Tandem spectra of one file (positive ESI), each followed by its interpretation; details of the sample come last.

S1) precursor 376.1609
86.0963 = 285 C5H12N+
127.0499 = 274 C5H7N2O2+
129.1013 = 246
136.0748 = 999 C8H10NO+
159.0906 = 873 C10H11N2+
159.1116 = 440 C7H15N2O2+
173.1289 = 630 C8H17N2O2+
188.0704 = 759 C11H10NO2+ (loss of C6H12N4O3)
203.1031 = 287 C8H15N2O4+ (loss of C9H7N3O)
256.1091 = 233
What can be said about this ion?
Ion formula probably C17H22N5O5+. Retention 84 s.
Candidates for C17H21N5O5 [M+H]+, with the chance of each: NCC(=O)NC(CC(N)=O)C(=O)NC(Cc1c[nH]c2ccccc12)C(=O)O 0.15; NC(=O)CC(N)C(=O)NCC(=O)NC(Cc1c[nH]c2ccccc12)C(=O)O 0.06; not listed 0.79

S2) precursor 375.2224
86.0970 = 435 C5H12N+
116.0701 = 229 C5H10NO2+
129.1012 = 736
136.0750 = 922 C8H10NO+
159.0930 = 269
159.1119 = 593 C7H15N2O2+
173.1272 = 999 C8H17N2O2+
188.0696 = 401 C11H10NO2+ (loss of C5H21N3O4)
201.1042 = 326
229.1534 = 606 C11H21N2O3+ (loss of C5H10N2O3)
Annotation?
Ion formula probably C16H31N4O6+. Retention 85 s.

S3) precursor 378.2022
116.0687 = 191
120.0792 = 91
129.1033 = 77
136.0747 = 999 C8H10NO+
137.0782 = 97
173.1275 = 101 C8H17N2O2+
187.1083 = 83
201.1044 = 119
203.1014 = 125 C8H15N2O4+ (loss of C11H13NO)
235.1434 = 143 C13H19N2O2+ (loss of C6H9NO3)
Best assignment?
Ion C19H28N3O5+, likely [M+H]+ of C19H27N3O5; structure open. Retention 86 s.
Candidates for C19H27N3O5 [M+H]+, with the chance of each: Val-Tyr-Pro, CC(C)C(N)C(=O)NC(Cc1ccc(O)cc1)C(=O)N1CCCC1C(=O)O 0.30; Tyr-Val-Pro, CC(C)C(NC(=O)C(N)Cc1ccc(O)cc1)C(=O)N1CCCC1C(=O)O 0.14; not listed 0.56

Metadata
Source given for the study: food metagenome
Instrument: maXis
Study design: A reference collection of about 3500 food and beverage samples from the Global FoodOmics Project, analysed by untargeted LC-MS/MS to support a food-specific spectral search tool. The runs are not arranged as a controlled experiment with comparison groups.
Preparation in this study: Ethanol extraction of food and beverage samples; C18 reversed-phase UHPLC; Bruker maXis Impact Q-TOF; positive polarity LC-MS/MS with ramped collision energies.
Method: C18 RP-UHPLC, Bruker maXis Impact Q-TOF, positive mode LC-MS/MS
Material: food and beverage
Extract: ethanol
Project: Global Foodomics dataset 3500
MassIVE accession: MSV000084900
